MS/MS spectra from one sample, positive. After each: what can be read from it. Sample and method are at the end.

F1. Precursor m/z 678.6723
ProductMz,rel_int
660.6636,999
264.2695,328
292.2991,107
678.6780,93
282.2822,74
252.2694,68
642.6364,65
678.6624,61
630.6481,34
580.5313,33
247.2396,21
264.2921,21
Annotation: Tentatively the lipid Cer 44:1;O2 (C44H87NO3, [M+H]+). Confidence 0.66. RT 9.3 min.
Peak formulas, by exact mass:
252.2694 = C17H34N+
264.2695 = C18H34N+
292.2991 = C20H38N+
660.6636 = C44H86NO2+ (H2O lost)
678.6780 = C44H88NO3+ (precursor)

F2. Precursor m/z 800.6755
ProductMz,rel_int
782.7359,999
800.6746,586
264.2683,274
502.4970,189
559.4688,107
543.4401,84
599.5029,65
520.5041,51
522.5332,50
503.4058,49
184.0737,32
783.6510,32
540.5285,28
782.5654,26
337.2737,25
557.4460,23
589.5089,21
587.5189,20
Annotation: Composition C50H90NO6+; not identified further. A better scan would help confirm this. RT 9.4 min.

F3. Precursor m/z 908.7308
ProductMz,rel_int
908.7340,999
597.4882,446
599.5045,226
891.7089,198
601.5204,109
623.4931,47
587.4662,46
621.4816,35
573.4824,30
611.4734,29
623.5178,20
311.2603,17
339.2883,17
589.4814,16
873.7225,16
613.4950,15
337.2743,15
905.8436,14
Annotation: Ion C57H98NO7+, likely [M+NH4]+ of C57H94O7; structure open. Class: Glycerolipids. Confidence 0.96. RT 9.4 min.
Peak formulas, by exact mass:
587.4662 = C37H63O5+
597.4882 = C39H65O4+
599.5045 = C39H67O4+
601.5204 = C39H69O4+
623.4931 = C40H65NO4+•
891.7089 = C57H95O7+ (NH3 lost)
908.7340 = C57H98NO7+ (precursor)

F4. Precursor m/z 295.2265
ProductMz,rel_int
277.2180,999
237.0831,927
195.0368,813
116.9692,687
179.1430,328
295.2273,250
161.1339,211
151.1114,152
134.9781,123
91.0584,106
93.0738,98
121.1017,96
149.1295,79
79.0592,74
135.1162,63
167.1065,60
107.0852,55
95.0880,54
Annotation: Best ion formula, uncertain: C18H31O3+. Another ion of the same compound would help confirm this. Much of the strong signal is not assigned to this ion. RT 9.4 min.

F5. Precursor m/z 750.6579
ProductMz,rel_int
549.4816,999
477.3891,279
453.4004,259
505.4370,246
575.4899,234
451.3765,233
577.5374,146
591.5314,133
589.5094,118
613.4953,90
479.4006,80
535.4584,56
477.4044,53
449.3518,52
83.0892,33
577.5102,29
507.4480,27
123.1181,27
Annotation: Composition C46H88NO6+; not identified further. A better scan would help confirm this. RT 9.4 min.

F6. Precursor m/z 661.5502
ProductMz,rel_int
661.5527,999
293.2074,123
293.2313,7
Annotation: Best ion formula, uncertain: C43H74NaO3+. Another ion of the same compound would help confirm this. RT 9.5 min.

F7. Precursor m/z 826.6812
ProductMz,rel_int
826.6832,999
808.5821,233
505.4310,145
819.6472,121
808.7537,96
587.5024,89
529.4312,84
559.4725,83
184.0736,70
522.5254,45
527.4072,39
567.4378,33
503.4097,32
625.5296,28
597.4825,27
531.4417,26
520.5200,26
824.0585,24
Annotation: Best ion formula, uncertain: C52H90NO6+. What was isolated is the M+2 isotope of that ion. RT 9.5 min.

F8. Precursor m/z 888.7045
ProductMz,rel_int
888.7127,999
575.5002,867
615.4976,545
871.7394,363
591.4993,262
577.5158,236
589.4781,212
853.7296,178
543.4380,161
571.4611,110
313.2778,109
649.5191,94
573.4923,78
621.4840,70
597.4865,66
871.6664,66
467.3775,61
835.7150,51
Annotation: Composition C57H94NO6+; not identified further. A better scan would help confirm this. RT 9.5 min.

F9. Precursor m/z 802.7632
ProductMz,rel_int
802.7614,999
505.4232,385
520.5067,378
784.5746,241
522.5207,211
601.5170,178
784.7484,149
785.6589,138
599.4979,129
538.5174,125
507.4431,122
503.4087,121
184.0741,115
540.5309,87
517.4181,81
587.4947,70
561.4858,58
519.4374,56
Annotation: Best ion formula, uncertain: C52H100NO4+. A better scan would help confirm this. RT 9.5 min.

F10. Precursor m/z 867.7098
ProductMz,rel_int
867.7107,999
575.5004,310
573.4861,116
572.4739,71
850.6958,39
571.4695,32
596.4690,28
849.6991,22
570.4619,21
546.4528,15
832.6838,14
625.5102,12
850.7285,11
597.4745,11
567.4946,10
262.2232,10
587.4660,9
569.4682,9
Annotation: Best ion formula, uncertain: C55H95O7+. Another ion of the same compound would help confirm this. RT 9.5 min.

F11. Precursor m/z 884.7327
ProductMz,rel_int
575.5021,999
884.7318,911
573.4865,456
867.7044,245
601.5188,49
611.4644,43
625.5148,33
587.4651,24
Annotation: Best ion formula, uncertain: C55H98NO7+. RT 9.5 min.
Peak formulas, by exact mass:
573.4865 = C37H65O4+
575.5021 = C37H67O4+
601.5188 = C39H69O4+
867.7044 = C55H95O7+ (NH3 lost)
884.7318 = C55H98NO7+ (precursor)

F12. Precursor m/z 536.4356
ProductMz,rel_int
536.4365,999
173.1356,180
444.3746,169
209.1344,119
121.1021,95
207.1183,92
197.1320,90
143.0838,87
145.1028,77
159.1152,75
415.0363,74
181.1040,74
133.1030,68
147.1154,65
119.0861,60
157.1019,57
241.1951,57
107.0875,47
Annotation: Small ions: 157.1019 C12H13+, 119.0861 C9H11+. Formula: undetermined. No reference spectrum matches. RT 9.6 min.

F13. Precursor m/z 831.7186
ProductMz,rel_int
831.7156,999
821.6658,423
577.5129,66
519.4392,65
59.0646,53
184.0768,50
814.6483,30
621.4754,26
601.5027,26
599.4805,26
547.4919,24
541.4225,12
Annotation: Best ion formula, uncertain: C51H95N2O6+. Another ion of the same compound would help confirm this. RT 9.7 min.

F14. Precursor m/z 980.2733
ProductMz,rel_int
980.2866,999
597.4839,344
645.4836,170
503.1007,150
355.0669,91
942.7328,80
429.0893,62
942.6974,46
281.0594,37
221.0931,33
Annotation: Reads as siloxane background ion. A better scan would help confirm this. Confidence 0.93. RT 9.7 min.

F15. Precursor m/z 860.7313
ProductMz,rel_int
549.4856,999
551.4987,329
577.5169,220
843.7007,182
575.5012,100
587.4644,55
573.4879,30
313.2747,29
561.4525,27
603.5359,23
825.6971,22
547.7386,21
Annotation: Composition C53H98NO7+; not identified further. A better scan would help confirm this. RT 9.7 min.

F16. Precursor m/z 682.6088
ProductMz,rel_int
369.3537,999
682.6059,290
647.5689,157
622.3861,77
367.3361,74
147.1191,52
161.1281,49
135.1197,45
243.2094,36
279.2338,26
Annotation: Probably CE 18:2;O, C45H76O3, as [M+NH4]+. A better scan would help confirm this. Confidence 0.77. RT 9.8 min.
Peak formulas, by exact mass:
367.3361 = C27H43+
369.3537 = C27H45+
682.6059 = C45H80NO3+ (precursor)

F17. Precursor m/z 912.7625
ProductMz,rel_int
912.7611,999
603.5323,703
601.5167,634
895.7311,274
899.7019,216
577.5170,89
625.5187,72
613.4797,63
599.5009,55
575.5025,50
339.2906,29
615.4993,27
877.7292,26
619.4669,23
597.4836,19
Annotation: Composition C57H102NO7+; not identified further. RT 9.8 min.

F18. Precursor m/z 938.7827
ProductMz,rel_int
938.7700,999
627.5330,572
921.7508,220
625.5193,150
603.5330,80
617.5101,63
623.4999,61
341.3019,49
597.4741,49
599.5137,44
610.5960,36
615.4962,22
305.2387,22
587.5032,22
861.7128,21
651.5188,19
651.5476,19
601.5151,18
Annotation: Best ion formula, uncertain: C59H104NO7+. RT 10.0 min.
Peak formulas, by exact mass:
597.4741 = C35H65O7+
603.5330 = C39H71O4+
625.5193 = C41H69O4+
627.5330 = C41H71O4+
921.7508 = C59H101O7+ (NH3 lost)

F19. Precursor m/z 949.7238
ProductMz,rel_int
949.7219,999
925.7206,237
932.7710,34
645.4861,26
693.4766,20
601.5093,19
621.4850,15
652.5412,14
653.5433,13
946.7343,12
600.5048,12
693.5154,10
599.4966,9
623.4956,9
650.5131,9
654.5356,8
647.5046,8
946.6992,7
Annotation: Composition C61H98NaO6+; not identified further. Another ion of the same compound would help confirm this. RT 10.0 min.

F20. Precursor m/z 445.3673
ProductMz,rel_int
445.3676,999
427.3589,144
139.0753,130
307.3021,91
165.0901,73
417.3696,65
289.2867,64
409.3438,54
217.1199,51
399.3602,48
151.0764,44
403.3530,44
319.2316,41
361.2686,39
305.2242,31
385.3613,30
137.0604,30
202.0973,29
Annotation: Composition C29H49O3+; not identified further. A better scan would help confirm this. RT 10.1 min.

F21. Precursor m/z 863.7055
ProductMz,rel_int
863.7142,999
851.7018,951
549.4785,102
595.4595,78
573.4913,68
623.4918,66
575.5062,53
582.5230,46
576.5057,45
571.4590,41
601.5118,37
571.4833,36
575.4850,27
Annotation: Best ion formula, uncertain: C54H96NaO6+. Another ion of the same compound would help confirm this. RT 10.2 min.

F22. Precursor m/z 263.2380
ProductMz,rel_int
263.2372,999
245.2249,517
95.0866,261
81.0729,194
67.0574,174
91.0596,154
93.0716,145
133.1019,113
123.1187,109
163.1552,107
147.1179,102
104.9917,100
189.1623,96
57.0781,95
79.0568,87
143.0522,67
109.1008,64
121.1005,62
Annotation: Small ions: 133.1019 C10H13+, 109.1008 C8H13+. Formula: undetermined. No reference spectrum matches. RT 10.4 min.

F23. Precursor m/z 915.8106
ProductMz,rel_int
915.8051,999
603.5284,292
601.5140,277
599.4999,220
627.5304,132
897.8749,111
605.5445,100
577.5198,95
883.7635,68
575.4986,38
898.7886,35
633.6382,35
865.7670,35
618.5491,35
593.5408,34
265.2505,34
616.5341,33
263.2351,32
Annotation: Precursor loses NH3 to 898.7886. Formula: undetermined. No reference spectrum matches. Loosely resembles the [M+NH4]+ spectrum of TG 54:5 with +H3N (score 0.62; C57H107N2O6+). RT 10.5 min.

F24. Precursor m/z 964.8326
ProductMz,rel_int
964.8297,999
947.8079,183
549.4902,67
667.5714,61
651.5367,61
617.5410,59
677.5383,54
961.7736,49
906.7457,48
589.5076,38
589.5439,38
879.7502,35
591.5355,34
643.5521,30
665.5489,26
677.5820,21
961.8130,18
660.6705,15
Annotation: Best ion formula, uncertain: C62H110NO6+. Confidence 0.84. RT 10.5 min.
Peak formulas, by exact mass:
549.4902 = C35H65O4+
589.5076 = C37H67NO4+•
589.5439 = C38H71NO3+•
591.5355 = C38H71O4+
617.5410 = C39H71NO4+•
643.5521 = C41H73NO4+•
651.5367 = C43H71O4+
665.5489 = C44H73O4+
677.5383 = C44H71NO4+•
947.8079 = C62H107O6+ (NH3 lost)
964.8297 = C62H110NO6+ (precursor)

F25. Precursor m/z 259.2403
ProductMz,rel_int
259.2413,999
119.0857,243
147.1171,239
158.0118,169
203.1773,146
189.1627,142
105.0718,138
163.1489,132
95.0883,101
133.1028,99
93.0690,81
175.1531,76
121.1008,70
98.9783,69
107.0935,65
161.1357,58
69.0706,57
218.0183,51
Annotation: Best ion formula, uncertain: C19H31+. A better scan would help confirm this. RT 10.7 min.

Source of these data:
Organism listed for the study: Homo sapiens/Rattus norvegicus
Method: QTOF positive mode
Study: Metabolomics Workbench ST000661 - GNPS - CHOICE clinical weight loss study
